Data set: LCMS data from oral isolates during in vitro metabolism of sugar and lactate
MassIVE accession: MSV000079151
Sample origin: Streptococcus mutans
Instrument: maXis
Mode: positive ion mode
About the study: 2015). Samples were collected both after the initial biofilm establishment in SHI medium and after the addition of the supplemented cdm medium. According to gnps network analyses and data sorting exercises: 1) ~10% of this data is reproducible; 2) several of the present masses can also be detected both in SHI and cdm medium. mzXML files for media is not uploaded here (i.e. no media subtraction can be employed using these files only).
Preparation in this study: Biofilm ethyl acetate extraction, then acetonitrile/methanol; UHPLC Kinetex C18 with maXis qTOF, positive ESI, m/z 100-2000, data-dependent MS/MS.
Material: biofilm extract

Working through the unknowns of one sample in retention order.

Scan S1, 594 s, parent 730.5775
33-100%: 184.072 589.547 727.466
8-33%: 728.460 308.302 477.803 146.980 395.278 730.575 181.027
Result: Best ion formula, uncertain: C41H81NO7P+.

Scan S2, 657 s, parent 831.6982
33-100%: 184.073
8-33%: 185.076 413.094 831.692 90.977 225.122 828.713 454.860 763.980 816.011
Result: Tentatively the lipid SM 42:0;O4 (C47H97N2O8P, [M+H-H2O]+).

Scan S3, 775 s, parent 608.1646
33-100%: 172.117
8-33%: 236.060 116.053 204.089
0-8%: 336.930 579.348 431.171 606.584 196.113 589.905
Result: Formula candidates: C28H34NO10S2+ (score 0.17, explains 71%).

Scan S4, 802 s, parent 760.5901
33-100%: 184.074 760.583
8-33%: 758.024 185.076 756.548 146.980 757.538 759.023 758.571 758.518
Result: Likely the lipid PC 34:1 (C42H82NO8P, [M+H]+). (p = 0.74)

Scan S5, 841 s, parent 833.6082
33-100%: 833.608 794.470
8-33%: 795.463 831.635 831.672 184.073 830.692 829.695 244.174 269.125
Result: No confident match or formula.

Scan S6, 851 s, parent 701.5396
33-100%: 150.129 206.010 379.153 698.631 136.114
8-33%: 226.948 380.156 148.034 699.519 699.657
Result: Fragments with one fitting formula: 150.129 C10H16N+, 136.114 C9H14N+.

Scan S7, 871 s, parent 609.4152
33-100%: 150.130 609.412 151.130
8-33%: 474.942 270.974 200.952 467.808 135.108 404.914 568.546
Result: Unassigned.
